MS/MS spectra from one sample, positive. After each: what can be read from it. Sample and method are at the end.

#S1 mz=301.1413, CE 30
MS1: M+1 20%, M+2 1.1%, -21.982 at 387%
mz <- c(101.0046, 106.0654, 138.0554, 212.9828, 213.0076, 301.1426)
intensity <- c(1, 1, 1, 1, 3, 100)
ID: Ion formula C16H22NaO4+; adduct and structure open. This scan alone may not settle the call. Retention time: 121 s.

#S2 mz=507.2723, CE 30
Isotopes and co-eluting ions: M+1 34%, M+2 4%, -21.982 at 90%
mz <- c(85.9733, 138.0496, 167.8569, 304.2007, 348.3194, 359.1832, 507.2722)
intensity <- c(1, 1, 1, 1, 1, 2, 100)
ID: Ion formula C29H40NaO6+; adduct and structure open. This scan alone may not settle the call. Retention time: 121 s.

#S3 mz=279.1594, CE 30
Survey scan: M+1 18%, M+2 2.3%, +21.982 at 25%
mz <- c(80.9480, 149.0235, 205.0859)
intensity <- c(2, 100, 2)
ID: Tentatively Dibutyl phthalate, CCCCOC(=O)c1ccccc1C(=O)OCCCC or a related isomer (C16H22O4, [M+H]+). Retention time: 122 s.
Possible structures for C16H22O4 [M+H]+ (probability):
Dibutyl phthalate, CCCCOC(=O)c1ccccc1C(=O)OCCCC: 44%
Diisobutyl phthalate, CC(C)COC(=O)c1ccccc1C(=O)OCC(C)C: 5%
Octyl hydrogen phthalate, CCCCCCCCOC(=O)c1ccccc1C(=O)O: 4%
Butyl isobutyl phthalate, CCCCOC(=O)c1ccccc1C(=O)OCC(C)C: 3%
something else: 44%
Fragment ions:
149.0235 C8H5O3+

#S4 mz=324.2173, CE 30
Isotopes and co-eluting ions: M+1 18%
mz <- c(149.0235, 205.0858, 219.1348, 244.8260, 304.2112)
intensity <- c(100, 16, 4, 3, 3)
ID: [M+NH4]+ of C18H26O4; probably Dipentyl phthalate, CCCCCOC(=O)c1ccccc1C(=O)OCCCCC or a near isomer. Retention time: 123 s.
Fragment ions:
149.0235 C8H5O3+

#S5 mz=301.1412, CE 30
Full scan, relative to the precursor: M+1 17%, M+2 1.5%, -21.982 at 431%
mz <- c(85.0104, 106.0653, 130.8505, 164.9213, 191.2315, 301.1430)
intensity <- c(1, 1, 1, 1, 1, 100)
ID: Ion formula C16H22NaO4+; adduct and structure open. This scan alone may not settle the call. Retention time: 123 s.

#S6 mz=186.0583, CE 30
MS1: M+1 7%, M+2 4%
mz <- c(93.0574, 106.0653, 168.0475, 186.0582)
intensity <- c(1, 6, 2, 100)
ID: Tentative composition C8H12NO2S+. This spectrum alone may not be enough to confirm it. Retention time: 124 s.
Fragment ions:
93.0574 C6H7N+•
106.0653 C7H8N+ (loss of CH4O2S)
168.0475 C8H10NOS+ (loss of H2O)
186.0582 C8H12NO2S+ (precursor)

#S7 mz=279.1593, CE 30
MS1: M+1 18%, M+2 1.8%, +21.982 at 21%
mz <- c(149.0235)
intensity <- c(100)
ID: Likely formula C16H22O4 ([M+H]+, ion C16H23O4+). Retention time: 125 s.
Possible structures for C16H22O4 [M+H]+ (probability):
Dibutyl phthalate, CCCCOC(=O)c1ccccc1C(=O)OCCCC: 44%
Octyl hydrogen phthalate, CCCCCCCCOC(=O)c1ccccc1C(=O)O: 5%
Diisobutyl phthalate, CC(C)COC(=O)c1ccccc1C(=O)OCC(C)C: 5%
something else: 46%
Fragment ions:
149.0235 C8H5O3+

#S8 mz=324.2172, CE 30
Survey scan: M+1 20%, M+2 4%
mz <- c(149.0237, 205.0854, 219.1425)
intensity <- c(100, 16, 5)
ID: [M+NH4]+ of C18H26O4; probably Dipentyl phthalate, CCCCCOC(=O)c1ccccc1C(=O)OCCCCC or a near isomer. Retention time: 126 s.
Fragment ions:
149.0237 C8H5O3+

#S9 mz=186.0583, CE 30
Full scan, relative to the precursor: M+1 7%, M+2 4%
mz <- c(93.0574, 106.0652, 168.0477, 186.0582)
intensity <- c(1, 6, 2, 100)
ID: Tentative composition C8H12NO2S+. This spectrum alone may not be enough to confirm it. Retention time: 126 s.
Fragment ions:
93.0574 C6H7N+•
106.0652 C7H8N+ (loss of CH4O2S)
168.0477 C8H10NOS+ (loss of H2O)
186.0582 C8H12NO2S+ (precursor)

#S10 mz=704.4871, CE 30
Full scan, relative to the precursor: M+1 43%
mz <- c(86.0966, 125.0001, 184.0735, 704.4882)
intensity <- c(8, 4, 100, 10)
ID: Ranked ion formulas (unconfirmed): C37H71NO9P+ (score 0.85, explains 87%); C42H67NNaO6+ (score 0.11, explains 87%). The first would be C37H70NO9P as [M+H]+. Under C37H71NO9P+: main product ions: 184.0735 C5H15NO4P+, 125.0001 C2H6O4P+, 86.0966 C5H12N+. Retention time: 126 s.

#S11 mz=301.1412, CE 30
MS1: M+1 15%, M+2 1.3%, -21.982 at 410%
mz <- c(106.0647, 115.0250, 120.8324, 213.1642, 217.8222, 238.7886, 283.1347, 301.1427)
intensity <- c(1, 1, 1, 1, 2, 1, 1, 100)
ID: Ion formula C16H22NaO4+; adduct and structure open. This scan alone may not settle the call. Retention time: 126 s.

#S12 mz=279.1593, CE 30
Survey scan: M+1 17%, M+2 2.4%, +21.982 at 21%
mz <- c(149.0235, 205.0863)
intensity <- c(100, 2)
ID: Tentatively Dibutyl phthalate, CCCCOC(=O)c1ccccc1C(=O)OCCCC or a related isomer (C16H22O4, [M+H]+). Retention time: 127 s.
Possible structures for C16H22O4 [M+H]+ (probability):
Dibutyl phthalate, CCCCOC(=O)c1ccccc1C(=O)OCCCC: 44%
Diisobutyl phthalate, CC(C)COC(=O)c1ccccc1C(=O)OCC(C)C: 5%
Octyl hydrogen phthalate, CCCCCCCCOC(=O)c1ccccc1C(=O)O: 5%
Butyl isobutyl phthalate, CCCCOC(=O)c1ccccc1C(=O)OCC(C)C: 4%
something else: 42%
Fragment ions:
149.0235 C8H5O3+

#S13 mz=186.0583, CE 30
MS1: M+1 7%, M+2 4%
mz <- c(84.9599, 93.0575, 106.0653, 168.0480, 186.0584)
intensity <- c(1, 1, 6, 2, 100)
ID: Tentative composition C8H12NO2S+. This spectrum alone may not be enough to confirm it. Retention time: 128 s.
Fragment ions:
93.0575 C6H7N+•
106.0653 C7H8N+ (loss of CH4O2S)
168.0480 C8H10NOS+ (loss of H2O)
186.0584 C8H12NO2S+ (precursor)

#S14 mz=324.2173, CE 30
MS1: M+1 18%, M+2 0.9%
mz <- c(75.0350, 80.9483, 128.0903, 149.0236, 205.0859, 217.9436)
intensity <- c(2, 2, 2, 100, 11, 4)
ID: Likely formula C18H26O4 ([M+NH4]+, ion C18H30NO4+). Class: Benzene and substituted derivatives. Retention time: 128 s.
Possible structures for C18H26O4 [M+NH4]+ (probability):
1-O-butyl 2-O-hexyl benzene-1,2-dicarboxylate, CCCCCCOC(=O)c1ccccc1C(=O)OCCCC: 12%
something else: 88%
Fragment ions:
149.0236 C8H5O3+

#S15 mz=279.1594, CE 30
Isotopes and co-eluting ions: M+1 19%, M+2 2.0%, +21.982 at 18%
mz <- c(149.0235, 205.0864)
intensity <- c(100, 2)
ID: Tentatively Dibutyl phthalate, CCCCOC(=O)c1ccccc1C(=O)OCCCC or a related isomer (C16H22O4, [M+H]+). Retention time: 129 s.
Possible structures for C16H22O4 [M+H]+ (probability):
Dibutyl phthalate, CCCCOC(=O)c1ccccc1C(=O)OCCCC: 44%
Diisobutyl phthalate, CC(C)COC(=O)c1ccccc1C(=O)OCC(C)C: 5%
Octyl hydrogen phthalate, CCCCCCCCOC(=O)c1ccccc1C(=O)O: 4%
Butyl isobutyl phthalate, CCCCOC(=O)c1ccccc1C(=O)OCC(C)C: 4%
something else: 43%
Fragment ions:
149.0235 C8H5O3+

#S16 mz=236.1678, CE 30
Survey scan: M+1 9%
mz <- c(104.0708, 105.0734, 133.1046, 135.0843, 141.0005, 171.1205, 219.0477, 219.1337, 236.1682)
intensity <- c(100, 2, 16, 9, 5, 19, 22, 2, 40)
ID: Ranked ion formulas (unconfirmed): C11H26NO2S+ (score 0.70, explains 69%). The first would be C11H25NO2S as [M+H]+. Under C11H26NO2S+: fragment formulas: 171.1205 C10H19S+, 135.0843 C6H15OS+, 133.1046 C7H17S+, 104.0708 C4H10NO2+. Retention time: 130 s.

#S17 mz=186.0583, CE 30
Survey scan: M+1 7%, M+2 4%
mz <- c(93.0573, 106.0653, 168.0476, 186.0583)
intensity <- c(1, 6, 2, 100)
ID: Tentative composition C8H12NO2S+. This spectrum alone may not be enough to confirm it. Retention time: 131 s.
Fragment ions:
93.0573 C6H7N+•
106.0653 C7H8N+ (loss of CH4O2S)
168.0476 C8H10NOS+ (loss of H2O)
186.0583 C8H12NO2S+ (precursor)

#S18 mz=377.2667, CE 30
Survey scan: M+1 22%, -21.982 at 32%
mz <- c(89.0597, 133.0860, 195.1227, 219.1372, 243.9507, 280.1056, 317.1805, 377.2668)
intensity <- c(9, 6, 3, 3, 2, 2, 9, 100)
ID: Ion formula C21H38NaO4+; adduct and structure open. Another ion of the same compound would help confirm this. Retention time: 131 s.

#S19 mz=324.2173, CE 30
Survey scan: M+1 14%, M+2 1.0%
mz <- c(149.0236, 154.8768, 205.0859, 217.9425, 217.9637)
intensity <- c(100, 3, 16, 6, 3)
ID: Likely formula C18H26O4 ([M+NH4]+, ion C18H30NO4+). Retention time: 131 s.
Possible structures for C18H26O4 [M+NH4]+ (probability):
1-O-butyl 2-O-hexyl benzene-1,2-dicarboxylate, CCCCCCOC(=O)c1ccccc1C(=O)OCCCC: 11%
something else: 89%
Fragment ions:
149.0236 C8H5O3+

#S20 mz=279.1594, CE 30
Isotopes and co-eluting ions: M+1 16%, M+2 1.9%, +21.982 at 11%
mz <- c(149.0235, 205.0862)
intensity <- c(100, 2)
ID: Tentatively Dibutyl phthalate, CCCCOC(=O)c1ccccc1C(=O)OCCCC or a related isomer (C16H22O4, [M+H]+). Retention time: 132 s.
Possible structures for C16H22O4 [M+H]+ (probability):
Dibutyl phthalate, CCCCOC(=O)c1ccccc1C(=O)OCCCC: 44%
Diisobutyl phthalate, CC(C)COC(=O)c1ccccc1C(=O)OCC(C)C: 6%
Octyl hydrogen phthalate, CCCCCCCCOC(=O)c1ccccc1C(=O)O: 5%
something else: 45%
Fragment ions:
149.0235 C8H5O3+

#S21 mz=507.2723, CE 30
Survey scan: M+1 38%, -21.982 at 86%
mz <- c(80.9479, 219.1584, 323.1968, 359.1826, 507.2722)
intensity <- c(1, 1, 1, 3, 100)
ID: Ion formula C29H40NaO6+; adduct and structure open. This scan alone may not settle the call. Retention time: 132 s.
Possible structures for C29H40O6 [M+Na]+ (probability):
CCCc1ccc(C2OC(C(O)CO)C3OC(c4ccc(CCC)cc4)OC(CCC)C3O2)cc1: 23%
something else: 77%
Fragment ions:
219.1584 C11H23O4+
359.1826 C19H28NaO5+
507.2722 C29H40NaO6+ (precursor)

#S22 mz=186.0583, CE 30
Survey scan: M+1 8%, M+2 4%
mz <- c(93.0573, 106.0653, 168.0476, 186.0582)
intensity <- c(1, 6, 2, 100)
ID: Tentative composition C8H12NO2S+. This spectrum alone may not be enough to confirm it. Retention time: 133 s.
Fragment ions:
93.0573 C6H7N+•
106.0653 C7H8N+ (loss of CH4O2S)
168.0476 C8H10NOS+ (loss of H2O)
186.0582 C8H12NO2S+ (precursor)

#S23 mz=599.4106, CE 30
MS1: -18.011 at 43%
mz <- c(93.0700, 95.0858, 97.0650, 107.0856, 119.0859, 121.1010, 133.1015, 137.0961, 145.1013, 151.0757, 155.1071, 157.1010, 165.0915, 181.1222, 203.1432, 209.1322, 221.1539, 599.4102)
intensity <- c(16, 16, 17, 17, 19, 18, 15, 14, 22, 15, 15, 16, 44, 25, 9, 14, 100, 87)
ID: Fragments with one fitting formula: 165.0915 C10H13O2+, 157.1010 C12H13+, 155.1071 C9H15O2+, 151.0757 C9H11O2+, 145.1013 C11H13+, 137.0961 C9H13O+, 133.1015 C10H13+, 121.1010 C9H13+, 119.0859 C9H11+, 107.0856 C8H11+, 97.0650 C6H9O+, 95.0858 C7H11+, 93.0700 C7H9+. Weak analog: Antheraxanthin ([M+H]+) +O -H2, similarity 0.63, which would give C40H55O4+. Retention time: 134 s.

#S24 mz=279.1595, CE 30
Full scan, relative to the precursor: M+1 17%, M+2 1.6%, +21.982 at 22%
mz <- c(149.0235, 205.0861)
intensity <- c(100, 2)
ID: Tentatively Dibutyl phthalate, CCCCOC(=O)c1ccccc1C(=O)OCCCC or a related isomer (C16H22O4, [M+H]+). Retention time: 134 s.
Possible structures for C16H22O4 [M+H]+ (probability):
Dibutyl phthalate, CCCCOC(=O)c1ccccc1C(=O)OCCCC: 44%
Diisobutyl phthalate, CC(C)COC(=O)c1ccccc1C(=O)OCC(C)C: 5%
Octyl hydrogen phthalate, CCCCCCCCOC(=O)c1ccccc1C(=O)O: 4%
Butyl isobutyl phthalate, CCCCOC(=O)c1ccccc1C(=O)OCC(C)C: 4%
something else: 43%
Fragment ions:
149.0235 C8H5O3+

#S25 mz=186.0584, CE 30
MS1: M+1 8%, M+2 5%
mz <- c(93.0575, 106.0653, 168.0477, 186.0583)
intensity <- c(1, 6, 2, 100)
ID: Tentative composition C8H12NO2S+. This spectrum alone may not be enough to confirm it. Retention time: 135 s.
Fragment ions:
93.0575 C6H7N+•
106.0653 C7H8N+ (loss of CH4O2S)
168.0477 C8H10NOS+ (loss of H2O)
186.0583 C8H12NO2S+ (precursor)

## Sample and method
Sample origin: Arabidopsis thaliana
Acquired on: Thermo Q Exactive HF hybrid Orbitrap
Method: lipidomics, CSH C18, positive mode
Material: plant tissue
Dataset: Arabidopsis Nit1 knockout metabolomics
Repository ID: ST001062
